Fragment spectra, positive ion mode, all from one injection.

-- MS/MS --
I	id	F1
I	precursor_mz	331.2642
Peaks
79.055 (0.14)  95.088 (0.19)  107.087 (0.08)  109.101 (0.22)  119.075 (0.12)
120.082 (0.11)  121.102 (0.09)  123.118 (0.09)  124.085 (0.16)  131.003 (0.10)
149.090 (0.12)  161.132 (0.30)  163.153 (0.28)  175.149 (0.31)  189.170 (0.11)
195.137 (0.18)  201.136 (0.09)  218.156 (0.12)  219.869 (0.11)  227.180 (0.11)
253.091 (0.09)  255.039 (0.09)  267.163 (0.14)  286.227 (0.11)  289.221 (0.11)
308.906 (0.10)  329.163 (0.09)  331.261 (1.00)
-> No confident formula. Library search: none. Retention time: 630 s.

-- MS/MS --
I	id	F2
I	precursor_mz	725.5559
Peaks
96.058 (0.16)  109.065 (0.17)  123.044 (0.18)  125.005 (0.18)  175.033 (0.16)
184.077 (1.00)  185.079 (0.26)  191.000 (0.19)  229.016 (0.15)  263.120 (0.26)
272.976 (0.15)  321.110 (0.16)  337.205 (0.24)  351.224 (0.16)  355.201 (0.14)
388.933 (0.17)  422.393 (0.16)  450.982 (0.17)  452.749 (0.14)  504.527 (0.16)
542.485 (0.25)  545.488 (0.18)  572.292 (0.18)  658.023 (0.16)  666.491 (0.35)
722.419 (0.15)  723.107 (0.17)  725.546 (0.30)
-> Best ion formula, uncertain: C41H78N2O6P+. A better scan would help confirm this. Retention time: 628 s.

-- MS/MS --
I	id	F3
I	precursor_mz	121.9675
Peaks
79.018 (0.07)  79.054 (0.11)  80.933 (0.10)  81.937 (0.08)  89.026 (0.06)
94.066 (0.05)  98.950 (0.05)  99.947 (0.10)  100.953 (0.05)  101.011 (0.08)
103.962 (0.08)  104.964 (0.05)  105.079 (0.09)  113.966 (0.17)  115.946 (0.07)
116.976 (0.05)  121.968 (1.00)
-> Reads as inorganic or metal-containing ion. Confidence 0.65. Retention time: 629 s.

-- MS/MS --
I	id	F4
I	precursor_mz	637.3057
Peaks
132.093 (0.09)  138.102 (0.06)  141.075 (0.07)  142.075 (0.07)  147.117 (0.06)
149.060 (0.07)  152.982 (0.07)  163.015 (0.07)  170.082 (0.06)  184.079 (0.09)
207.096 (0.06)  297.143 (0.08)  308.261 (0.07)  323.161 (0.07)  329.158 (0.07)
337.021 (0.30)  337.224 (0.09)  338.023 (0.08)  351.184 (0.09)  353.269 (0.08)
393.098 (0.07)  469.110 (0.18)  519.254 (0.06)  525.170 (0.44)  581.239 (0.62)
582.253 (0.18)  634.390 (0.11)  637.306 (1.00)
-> No confident formula. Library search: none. Retention time: 645 s.

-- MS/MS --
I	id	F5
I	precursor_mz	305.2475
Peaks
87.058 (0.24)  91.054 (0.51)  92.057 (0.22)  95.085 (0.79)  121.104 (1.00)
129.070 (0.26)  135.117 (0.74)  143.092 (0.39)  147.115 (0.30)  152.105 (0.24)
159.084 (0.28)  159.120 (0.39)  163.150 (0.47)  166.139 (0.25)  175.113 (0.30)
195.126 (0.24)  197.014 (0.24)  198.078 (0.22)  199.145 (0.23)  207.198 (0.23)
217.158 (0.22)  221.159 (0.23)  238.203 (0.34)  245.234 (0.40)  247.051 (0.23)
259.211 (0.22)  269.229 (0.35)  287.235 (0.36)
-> No confident formula. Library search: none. Retention time: 620 s.

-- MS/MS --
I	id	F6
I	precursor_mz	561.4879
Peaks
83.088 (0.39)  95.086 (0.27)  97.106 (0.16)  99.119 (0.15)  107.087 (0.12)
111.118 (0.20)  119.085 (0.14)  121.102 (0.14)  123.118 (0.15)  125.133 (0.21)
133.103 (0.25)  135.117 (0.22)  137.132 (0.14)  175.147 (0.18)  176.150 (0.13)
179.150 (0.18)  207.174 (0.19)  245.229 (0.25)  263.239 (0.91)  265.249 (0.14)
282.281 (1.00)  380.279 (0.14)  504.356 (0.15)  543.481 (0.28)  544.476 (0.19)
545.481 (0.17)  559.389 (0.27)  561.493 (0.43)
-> Best ion formula, uncertain: C36H65O4+. Retention time: 624 s.

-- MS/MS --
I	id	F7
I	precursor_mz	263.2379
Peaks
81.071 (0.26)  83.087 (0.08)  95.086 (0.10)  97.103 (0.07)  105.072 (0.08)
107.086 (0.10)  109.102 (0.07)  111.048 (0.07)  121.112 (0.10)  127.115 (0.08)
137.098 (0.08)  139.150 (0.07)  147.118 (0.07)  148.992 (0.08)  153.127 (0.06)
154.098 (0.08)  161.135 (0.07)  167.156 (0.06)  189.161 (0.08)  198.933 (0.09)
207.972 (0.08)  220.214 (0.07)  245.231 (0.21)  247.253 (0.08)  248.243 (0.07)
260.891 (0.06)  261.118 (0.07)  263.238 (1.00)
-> Ion formula C18H31O+; adduct and structure open. Retention time: 624 s.

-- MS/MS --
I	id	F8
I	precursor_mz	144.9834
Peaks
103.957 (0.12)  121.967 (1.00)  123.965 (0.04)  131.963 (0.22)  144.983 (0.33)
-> Best ion formula, uncertain: C5H2N2NaS+. The call may need more than this one scan. Much of the strong signal is not assigned to this ion. Retention time: 646 s.

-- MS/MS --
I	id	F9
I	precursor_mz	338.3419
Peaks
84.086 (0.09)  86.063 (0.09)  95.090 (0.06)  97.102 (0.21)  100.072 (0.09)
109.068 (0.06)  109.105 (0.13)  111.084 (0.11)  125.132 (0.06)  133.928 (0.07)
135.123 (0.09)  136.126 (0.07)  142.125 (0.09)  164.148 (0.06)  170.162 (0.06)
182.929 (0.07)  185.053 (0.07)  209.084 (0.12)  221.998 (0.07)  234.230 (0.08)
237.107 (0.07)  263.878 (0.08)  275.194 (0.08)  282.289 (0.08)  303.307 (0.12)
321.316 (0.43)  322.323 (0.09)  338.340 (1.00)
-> Precursor loses NH3 to 321.316, H2O + NH3 to 303.307. Formula candidates: C22H44NO+ (score 0.56, explains 27%). If right, neutral C22H43NO, [M+H]+. If C22H44NO+: fragments: 321.316 C22H41O+, 303.307 C22H39+, 97.102 C7H13+. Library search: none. Retention time: 618 s.

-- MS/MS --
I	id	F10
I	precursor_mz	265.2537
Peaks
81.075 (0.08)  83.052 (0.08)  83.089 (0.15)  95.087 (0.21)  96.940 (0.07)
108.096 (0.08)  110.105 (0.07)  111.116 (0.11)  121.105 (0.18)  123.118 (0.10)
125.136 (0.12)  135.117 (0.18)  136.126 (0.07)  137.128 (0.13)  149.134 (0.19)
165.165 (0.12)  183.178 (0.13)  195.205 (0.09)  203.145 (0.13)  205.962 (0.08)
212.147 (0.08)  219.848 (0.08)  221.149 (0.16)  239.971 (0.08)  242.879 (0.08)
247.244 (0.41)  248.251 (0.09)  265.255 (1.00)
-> Ion formula C18H33O+; adduct and structure open. Retention time: 616 s.

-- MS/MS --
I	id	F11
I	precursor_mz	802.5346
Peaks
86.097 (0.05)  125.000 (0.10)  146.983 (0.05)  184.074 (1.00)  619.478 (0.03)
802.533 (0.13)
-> Best ion formula, uncertain: C44H78NNaO8P+. Class: Glycerophospholipids. Confidence 0.87. Retention time: 638 s.
Peaks: 802.533: C44H78NNaO8P+ (precursor); 146.983: C2H5NaO4P+; 86.097: C5H12N+

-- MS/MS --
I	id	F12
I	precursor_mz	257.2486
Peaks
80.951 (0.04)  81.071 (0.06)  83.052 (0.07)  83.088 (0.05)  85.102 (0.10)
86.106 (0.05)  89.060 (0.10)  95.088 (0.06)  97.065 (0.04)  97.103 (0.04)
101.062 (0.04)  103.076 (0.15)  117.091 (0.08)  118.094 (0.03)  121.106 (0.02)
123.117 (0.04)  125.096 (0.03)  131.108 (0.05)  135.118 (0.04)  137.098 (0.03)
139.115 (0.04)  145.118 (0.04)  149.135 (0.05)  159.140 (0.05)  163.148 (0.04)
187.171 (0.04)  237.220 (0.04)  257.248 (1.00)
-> Ion formula C16H33O2+; adduct and structure open. Retention time: 649 s.

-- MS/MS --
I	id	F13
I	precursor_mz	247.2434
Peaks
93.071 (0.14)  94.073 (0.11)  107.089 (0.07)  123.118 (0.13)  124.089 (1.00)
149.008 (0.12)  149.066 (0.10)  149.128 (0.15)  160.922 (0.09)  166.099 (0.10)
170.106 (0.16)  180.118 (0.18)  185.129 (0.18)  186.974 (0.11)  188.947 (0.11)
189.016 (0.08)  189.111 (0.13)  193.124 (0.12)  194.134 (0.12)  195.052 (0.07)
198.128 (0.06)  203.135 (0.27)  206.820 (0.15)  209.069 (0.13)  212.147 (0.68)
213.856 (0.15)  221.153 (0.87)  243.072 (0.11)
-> No confident formula. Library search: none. Retention time: 617 s.

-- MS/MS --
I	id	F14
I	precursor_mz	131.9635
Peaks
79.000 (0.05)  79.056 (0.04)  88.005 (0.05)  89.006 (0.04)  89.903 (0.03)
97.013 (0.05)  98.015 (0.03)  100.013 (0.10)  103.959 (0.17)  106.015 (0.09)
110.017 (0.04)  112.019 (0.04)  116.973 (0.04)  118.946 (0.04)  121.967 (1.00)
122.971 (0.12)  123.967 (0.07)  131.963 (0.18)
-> Reads as inorganic or metal-containing ion. Confidence 0.80. Retention time: 646 s.

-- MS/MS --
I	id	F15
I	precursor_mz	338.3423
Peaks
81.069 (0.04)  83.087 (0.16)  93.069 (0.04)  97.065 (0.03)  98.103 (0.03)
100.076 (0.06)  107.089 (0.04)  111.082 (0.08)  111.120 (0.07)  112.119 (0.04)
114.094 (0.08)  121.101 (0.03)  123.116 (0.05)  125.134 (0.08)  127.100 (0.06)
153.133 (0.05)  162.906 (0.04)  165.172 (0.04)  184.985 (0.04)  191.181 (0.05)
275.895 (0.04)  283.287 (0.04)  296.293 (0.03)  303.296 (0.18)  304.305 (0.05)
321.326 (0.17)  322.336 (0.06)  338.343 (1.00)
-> Ion formula C22H44NO+; adduct and structure open. Retention time: 652 s.

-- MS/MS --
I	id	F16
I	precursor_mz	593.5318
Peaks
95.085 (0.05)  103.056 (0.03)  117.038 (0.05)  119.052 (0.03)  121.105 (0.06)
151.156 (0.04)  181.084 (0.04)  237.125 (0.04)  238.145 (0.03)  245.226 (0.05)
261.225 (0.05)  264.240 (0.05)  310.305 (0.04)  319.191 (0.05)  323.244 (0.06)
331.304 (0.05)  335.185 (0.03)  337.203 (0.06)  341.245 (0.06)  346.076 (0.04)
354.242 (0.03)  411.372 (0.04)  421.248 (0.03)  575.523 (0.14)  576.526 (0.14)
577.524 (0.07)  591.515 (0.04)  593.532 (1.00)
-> Precursor loses H2O to 575.523. No confident formula. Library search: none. Retention time: 623 s.

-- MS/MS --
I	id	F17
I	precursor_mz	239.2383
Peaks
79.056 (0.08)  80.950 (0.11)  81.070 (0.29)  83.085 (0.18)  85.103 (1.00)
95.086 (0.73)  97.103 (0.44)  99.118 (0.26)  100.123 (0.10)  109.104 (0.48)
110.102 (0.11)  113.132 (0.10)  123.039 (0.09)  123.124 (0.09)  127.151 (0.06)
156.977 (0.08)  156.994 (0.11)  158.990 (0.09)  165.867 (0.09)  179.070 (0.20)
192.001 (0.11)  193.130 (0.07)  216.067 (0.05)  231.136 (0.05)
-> Best ion formula, uncertain: C16H31O+. Retention time: 648 s.

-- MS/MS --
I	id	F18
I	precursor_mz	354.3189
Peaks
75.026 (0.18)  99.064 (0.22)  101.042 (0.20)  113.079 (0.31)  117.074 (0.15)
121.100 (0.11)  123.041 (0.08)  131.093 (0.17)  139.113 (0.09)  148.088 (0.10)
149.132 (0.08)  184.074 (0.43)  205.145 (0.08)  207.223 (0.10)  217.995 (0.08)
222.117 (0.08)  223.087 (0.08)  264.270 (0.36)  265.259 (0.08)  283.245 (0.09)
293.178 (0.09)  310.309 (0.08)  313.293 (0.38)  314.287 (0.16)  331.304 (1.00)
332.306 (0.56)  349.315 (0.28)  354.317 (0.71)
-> No confident formula. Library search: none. Retention time: 625 s.

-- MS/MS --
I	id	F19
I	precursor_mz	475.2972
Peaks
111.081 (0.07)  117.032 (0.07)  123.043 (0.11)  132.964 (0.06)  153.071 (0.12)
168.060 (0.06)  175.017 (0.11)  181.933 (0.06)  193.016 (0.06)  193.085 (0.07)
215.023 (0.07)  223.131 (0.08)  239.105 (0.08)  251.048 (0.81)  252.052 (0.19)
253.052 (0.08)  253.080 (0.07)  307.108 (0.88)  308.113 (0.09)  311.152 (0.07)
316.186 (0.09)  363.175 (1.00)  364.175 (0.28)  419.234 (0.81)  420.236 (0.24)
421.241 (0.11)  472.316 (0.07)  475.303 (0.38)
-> Best ion formula, uncertain: C28H44O4P+. A better scan would help confirm this. Retention time: 618 s.

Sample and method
Species: Mus musculus
Instrument: maXis 4G
Dose: 10x dilution
Extract: methanol
Material: portal vein blood plasma
Setting: germ-free
Title: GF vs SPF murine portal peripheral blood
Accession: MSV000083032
